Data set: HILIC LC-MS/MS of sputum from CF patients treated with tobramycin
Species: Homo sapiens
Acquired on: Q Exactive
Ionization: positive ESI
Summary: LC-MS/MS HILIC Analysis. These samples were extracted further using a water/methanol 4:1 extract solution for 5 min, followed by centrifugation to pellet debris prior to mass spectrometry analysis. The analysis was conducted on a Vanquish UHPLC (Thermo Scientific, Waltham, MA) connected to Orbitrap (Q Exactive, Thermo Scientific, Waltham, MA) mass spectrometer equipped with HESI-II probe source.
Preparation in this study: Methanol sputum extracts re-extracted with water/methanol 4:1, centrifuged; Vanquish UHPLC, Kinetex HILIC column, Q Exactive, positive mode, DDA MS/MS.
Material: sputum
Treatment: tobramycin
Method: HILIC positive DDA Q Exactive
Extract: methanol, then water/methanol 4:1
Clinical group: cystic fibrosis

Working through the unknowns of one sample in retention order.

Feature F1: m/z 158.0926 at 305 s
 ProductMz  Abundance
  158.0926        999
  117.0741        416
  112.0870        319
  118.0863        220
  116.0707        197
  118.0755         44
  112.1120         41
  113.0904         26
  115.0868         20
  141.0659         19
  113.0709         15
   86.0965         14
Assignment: Likely formula C6H11N3O2 ([M+H]+, ion C6H12N3O2+). Class: Carboxylic acids and derivatives.
Peak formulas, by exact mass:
- 112.0870: C5H10N3+ loss of CH2O2
- 115.0868: C5H11N2O+ loss of HNCO
- 116.0707: C5H10NO2+ loss of CH2N2
- 118.0863: C5H12NO2+ loss of CN2
- 141.0659: C6H9N2O2+ loss of NH3
- 158.0926: C6H12N3O2+ (precursor)
Ranked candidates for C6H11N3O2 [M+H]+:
- NC1=NCCCC(C(=O)O)N1 (0.06)
- 2-amino-5-(cyanoamino)pentanoic acid, N#CNCCCC(N)C(=O)O (0.04)
- something else (0.90)

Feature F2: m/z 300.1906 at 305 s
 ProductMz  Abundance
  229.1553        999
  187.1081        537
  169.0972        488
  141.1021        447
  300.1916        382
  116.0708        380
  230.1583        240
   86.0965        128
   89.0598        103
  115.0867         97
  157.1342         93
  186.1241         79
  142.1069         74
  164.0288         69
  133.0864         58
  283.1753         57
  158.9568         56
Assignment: [M+H]+ of C14H25N3O4; a weak lead is Ala-Pro-Ile, CCC(C)C(NC(=O)C1CCCN1C(=O)C(C)N)C(=O)O or something close to it.
Peak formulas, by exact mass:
- 86.0965: C5H12N+
- 115.0867: C5H11N2O+
- 116.0708: C5H10NO2+
- 141.1021: C7H13N2O+
- 157.1342: C8H17N2O+
- 169.0972: C8H13N2O2+
- 186.1241: C8H16N3O2+
- 187.1081: C8H15N2O3+
- 229.1553: C11H21N2O3+ loss of C3H5NO
- 300.1916: C14H26N3O4+ (precursor)
Ranked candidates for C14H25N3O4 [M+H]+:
- Ala-Pro-Ile, CCC(C)C(NC(=O)C1CCCN1C(=O)C(C)N)C(=O)O (0.39)
- Ala-Pro-Leu, CC(C)CC(NC(=O)C1CCCN1C(=O)C(C)N)C(=O)O (0.18)
- something else (0.43)

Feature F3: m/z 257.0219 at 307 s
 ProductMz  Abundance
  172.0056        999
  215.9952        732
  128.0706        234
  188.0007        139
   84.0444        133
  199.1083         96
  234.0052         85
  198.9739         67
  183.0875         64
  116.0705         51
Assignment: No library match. No formula scored well. By mass alone: 84.0444 C4H6NO+.

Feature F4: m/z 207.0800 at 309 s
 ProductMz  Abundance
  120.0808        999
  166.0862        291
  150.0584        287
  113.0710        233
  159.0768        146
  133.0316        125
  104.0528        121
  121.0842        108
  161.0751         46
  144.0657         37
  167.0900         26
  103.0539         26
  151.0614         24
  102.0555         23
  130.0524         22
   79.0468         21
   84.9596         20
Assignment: Composition C7H15N2O3S+; not identified further. Much of the strong signal is not assigned to this ion.

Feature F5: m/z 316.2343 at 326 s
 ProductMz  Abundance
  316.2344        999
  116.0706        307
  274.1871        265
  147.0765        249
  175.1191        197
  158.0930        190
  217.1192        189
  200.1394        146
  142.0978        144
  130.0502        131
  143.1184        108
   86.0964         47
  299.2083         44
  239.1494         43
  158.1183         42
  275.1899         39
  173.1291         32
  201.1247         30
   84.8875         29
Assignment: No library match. Tentative formulas, best first: C14H30N5O3+ (score 0.90, explains 83%). If right, neutral C14H29N5O3, [M+H]+. Assuming C14H30N5O3+: assigned ions: 299.2083 C14H27N4O3+, 274.1871 C11H24N5O3+, 239.1494 C11H19N4O2+, 200.1394 C9H18N3O2+, 175.1191 C6H15N4O2+, 173.1291 C8H17N2O2+, 158.1183 C8H16NO2+, 158.0930 C6H12N3O2+, 147.0765 C5H11N2O3+, 143.1184 C7H15N2O+, 142.0978 C6H12N3O+, 130.0502 C5H8NO3+, 116.0706 C5H10NO2+, 86.0964 C5H12N+. Neutral losses: NH3 to 299.2083, C3H6 to 274.1871.

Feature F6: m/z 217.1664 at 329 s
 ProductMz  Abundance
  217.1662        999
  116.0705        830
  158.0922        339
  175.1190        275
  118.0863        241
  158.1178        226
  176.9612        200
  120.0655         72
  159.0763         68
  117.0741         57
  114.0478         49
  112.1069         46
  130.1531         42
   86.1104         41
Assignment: Likely formula C9H20N4O2 ([M+H]+, ion C9H21N4O2+).
Peak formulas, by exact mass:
- 116.0705: C5H10NO2+
- 118.0863: C5H12NO2+ loss of C4H9N3
- 158.0922: C6H12N3O2+ loss of C3H9N
- 158.1178: C8H16NO2+ loss of CH5N3
- 175.1190: C6H15N4O2+ loss of C3H6
- 217.1662: C9H21N4O2+ (precursor)
Ranked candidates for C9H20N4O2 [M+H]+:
- 2-amino-5-[(N'-propylcarbamimidoyl)amino]pentanoic acid, CCCNC(=N)NCCCC(N)C(=O)O (0.47)
- N-Propyl-arginine, CCCNC(CCCN=C(N)N)C(=O)O (0.18)
- something else (0.35)

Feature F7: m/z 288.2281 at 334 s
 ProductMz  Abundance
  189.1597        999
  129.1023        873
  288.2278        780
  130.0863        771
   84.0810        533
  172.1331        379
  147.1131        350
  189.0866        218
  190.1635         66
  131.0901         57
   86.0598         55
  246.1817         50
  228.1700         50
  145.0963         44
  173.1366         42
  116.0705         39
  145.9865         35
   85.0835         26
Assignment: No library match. Tentative formulas, best first: C14H30N3O3+ (score 0.79, explains 77%). If right, neutral C14H29N3O3, [M+H]+. Assuming C14H30N3O3+: fragments: 246.1817 C11H24N3O3+, 228.1700 C11H22N3O2+, 189.1597 C9H21N2O2+, 172.1331 C9H18NO2+, 147.1131 C6H15N2O2+, 145.0963 C6H13N2O2+, 130.0863 C6H12NO2+, 129.1023 C6H13N2O+, 86.0598 C4H8NO+, 84.0810 C5H10N+.

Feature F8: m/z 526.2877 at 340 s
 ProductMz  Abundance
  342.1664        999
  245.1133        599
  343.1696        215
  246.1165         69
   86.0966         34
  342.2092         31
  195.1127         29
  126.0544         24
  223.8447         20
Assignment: Likely formula C24H39N5O8 ([M+H]+, ion C24H40N5O8+).
Peak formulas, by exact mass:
- 245.1133: C10H17N2O5+
- 342.1664: C15H24N3O6+
Ranked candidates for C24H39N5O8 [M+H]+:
- CCC(C)C(N)C(=O)NC(C)C(=O)N1CCCC1C(=O)N1CCCC1C(=O)NC(CCC(=O)O)C(=O)O (0.21)
- CCC(C)C(NC(=O)C(C)N)C(=O)N1CCCC1C(=O)N1CCCC1C(=O)NC(CCC(=O)O)C(=O)O (in silico) (0.04)
- CC(C)CC(NC(=O)C(C)N)C(=O)N1CCCC1C(=O)N1CCCC1C(=O)NC(CCC(=O)O)C(=O)O (in silico) (0.04)
- something else (0.71)

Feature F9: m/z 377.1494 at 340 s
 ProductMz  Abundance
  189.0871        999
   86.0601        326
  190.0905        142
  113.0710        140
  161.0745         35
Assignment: Likely formula C14H24N4O6S ([M+H]+, ion C14H25N4O6S+).
Peak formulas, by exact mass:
- 86.0601: C4H8NO+
- 113.0710: C5H9N2O+
- 189.0871: C7H13N2O4+
Ranked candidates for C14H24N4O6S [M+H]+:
- CSCCC(N)C(=O)NCC(=O)N1CC(O)CC1C(=O)NCC(=O)O (in silico) (0.17)
- CSCCC(NC(=O)CN)C(=O)N1CC(O)CC1C(=O)NCC(=O)O (0.05)
- something else (0.78)

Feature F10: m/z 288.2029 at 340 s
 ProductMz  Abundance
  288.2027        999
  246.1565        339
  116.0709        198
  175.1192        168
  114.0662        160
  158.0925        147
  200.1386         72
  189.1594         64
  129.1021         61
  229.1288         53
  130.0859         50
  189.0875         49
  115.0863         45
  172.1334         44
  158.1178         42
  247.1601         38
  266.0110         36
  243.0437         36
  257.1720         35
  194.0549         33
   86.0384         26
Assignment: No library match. Tentative formulas, best first: C12H26N5O3+ (score 0.26, explains 70%). Neutral losses: C3H6 to 246.1565, C3H9N to 229.1288. By mass alone: 158.0925 C6H12N3O2+, 129.1021 C6H13N2O+, 115.0863 C5H11N2O+, 114.0662 C4H8N3O+.

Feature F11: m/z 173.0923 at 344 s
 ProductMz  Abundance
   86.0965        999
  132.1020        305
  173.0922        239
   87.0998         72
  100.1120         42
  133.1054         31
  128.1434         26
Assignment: [M+H]+ of C7H12N2O3; best candidate, uncertain: 4-(1H-imidazol-5-yl)butane-1,2,3-triol, OCC(O)C(O)Cc1cnc[nH]1.
Peak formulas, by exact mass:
- 86.0965: C5H12N+ loss of C2HNO3
- 173.0922: C7H13N2O3+ (precursor)
Ranked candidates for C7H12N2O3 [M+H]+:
- 4-(1H-imidazol-5-yl)butane-1,2,3-triol, OCC(O)C(O)Cc1cnc[nH]1 (0.55)
- something else (0.45)

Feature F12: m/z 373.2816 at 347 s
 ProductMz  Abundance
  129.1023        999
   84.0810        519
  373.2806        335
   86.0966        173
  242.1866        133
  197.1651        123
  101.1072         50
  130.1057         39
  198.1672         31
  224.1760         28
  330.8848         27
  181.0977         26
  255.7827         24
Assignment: [M+H]+ of C18H36N4O4; a weak lead is Leu-Lys-Leu, CC(C)CC(N)C(=O)NC(CCCCN)C(=O)NC(CC(C)C)C(=O)O or something close to it.
Peak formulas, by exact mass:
- 84.0810: C5H10N+
- 86.0966: C5H12N+
- 101.1072: C5H13N2+
- 129.1023: C6H13N2O+
- 197.1651: C11H21N2O+
- 242.1866: C12H24N3O2+
- 373.2806: C18H37N4O4+ (precursor)

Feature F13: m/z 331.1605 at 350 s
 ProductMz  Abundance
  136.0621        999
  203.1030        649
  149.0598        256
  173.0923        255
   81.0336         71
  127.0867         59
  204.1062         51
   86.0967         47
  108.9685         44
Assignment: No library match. No formula scored well. By mass alone: 173.0923 C7H13N2O3+, 136.0621 C5H6N5+, 127.0867 C6H11N2O+, 81.0336 C5H5O+. Commonly read as 136.0621 (protonated adenine), though other structures fit.

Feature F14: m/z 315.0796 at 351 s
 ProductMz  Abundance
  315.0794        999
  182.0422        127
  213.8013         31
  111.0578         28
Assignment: [M+Na]+ of C10H16N2O8; best candidate, uncertain: EDTA, O=C(O)CN(CCN(CC(=O)O)CC(=O)O)CC(=O)O. Class: Carboxylic acids and derivatives.
Peak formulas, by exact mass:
- 182.0422: C6H9NNaO4+
- 315.0794: C10H16N2NaO8+ (precursor)
Ranked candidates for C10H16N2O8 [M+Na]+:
- EDTA, O=C(O)CN(CCN(CC(=O)O)CC(=O)O)CC(=O)O (0.63)
- something else (0.37)

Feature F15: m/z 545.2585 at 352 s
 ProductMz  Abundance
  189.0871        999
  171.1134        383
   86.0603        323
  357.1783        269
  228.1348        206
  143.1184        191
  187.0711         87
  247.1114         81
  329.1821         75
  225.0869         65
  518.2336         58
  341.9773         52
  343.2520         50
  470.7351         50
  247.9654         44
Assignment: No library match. No formula scored well. By mass alone: 143.1184 C7H15N2O+, 86.0603 C4H8NO+.
